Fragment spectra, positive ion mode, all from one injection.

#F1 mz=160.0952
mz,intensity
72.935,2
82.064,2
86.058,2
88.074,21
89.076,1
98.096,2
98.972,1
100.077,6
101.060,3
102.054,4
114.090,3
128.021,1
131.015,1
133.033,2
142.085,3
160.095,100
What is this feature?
Mass differences fit H2O to 142.085, CH2O2 to 114.090. Fragments with one fitting formula: 102.054 C4H8NO2+, 98.096 C6H12N+, 88.074 C4H10NO+, 86.058 C4H8NO+. Elutes at 17 s.

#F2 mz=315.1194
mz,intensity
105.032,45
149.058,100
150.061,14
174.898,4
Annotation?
Ion formula probably C18H19O5+. This scan alone may not settle the call. Some main peaks are unassigned, so the spectrum may be mixed. Elutes at 69 s.

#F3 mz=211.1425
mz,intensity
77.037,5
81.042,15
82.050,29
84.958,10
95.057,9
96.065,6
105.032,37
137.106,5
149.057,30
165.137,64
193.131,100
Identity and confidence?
Ion formula C11H19N2O2+; adduct and structure open. This scan alone may not settle the call. Elutes at 139 s.

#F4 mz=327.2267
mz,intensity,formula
110.084,8,
123.091,6,C7H11N2+
191.152,48,
192.153,7,
219.149,16,
225.157,6,C12H21N2O2+
233.169,7,
237.158,57,C13H21N2O2+ loss of C4H10O2
238.165,28,
239.178,11,C13H23N2O2+ loss of C4H8O2
263.213,6,C16H27N2O+ loss of CH2O2 + H2O
273.194,22,
291.205,100,C17H27N2O2+ loss of 2 H2O
292.209,16,
309.216,85,C17H29N2O3+ loss of H2O
310.217,14,
325.200,6,
327.226,49,C17H31N2O4+ (precursor)
Best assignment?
Likely formula C17H30N2O4 ([M+H]+, ion C17H31N2O4+). Estimated probability 0.87. Elutes at 187 s.

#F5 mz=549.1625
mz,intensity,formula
233.079,18,
265.018,4,
283.026,3,
337.106,100,C18H18NaO5+
338.108,15,
549.160,12,C24H30NaO13+ (precursor)
Annotation?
Tentatively COc1cc(C(=O)OCC2OC(Oc3cc(OC)c(OC)c(OC)c3)C(O)C(O)C2O)cc(OC)c1O or a related isomer (C24H30O13, [M+Na]+). Another ion of the same compound would help confirm this. Estimated probability 0.50. Elutes at 224 s.

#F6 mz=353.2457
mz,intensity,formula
177.143,3,
289.228,8,C18H29N2O+ loss of CH2O2 + H2O
290.232,3,
307.239,2,
317.224,23,C19H29N2O2+ loss of 2 H2O
318.225,7,
333.212,5,
335.234,69,C19H31N2O3+ loss of H2O
336.237,11,
337.245,3,
351.180,25,
351.216,24,
353.245,100,C19H33N2O4+ (precursor)
Best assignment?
Likely formula C19H32N2O4 ([M+H]+, ion C19H33N2O4+). Estimated probability 0.71. Elutes at 229 s.

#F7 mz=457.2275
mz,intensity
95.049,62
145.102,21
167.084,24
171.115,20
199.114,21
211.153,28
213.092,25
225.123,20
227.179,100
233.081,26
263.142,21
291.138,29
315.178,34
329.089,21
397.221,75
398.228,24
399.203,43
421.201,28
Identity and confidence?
No annotation. Elutes at 260 s.

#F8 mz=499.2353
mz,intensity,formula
125.092,6,
134.100,7,
159.117,7,C12H15+
172.134,7,
196.135,10,
198.151,8,
211.125,7,
214.146,15,
233.079,9,
261.112,100,
262.116,17,
296.228,6,
370.261,10,
479.353,7,
496.291,9,
497.235,16,
497.297,8,
497.363,13,
Identity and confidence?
Ion formula probably C26H36NaO8+. This scan alone may not settle the call. Estimated probability 0.89. Elutes at 268 s.

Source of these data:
Sample origin: Homo sapiens
Mass spectrometer: maXis
Sample: clinical group: pregnant; treatment: before probiotic supplement; method: C18 RP-UHPLC, positive, Bruker maXis Impact; material: rectal swab
Project: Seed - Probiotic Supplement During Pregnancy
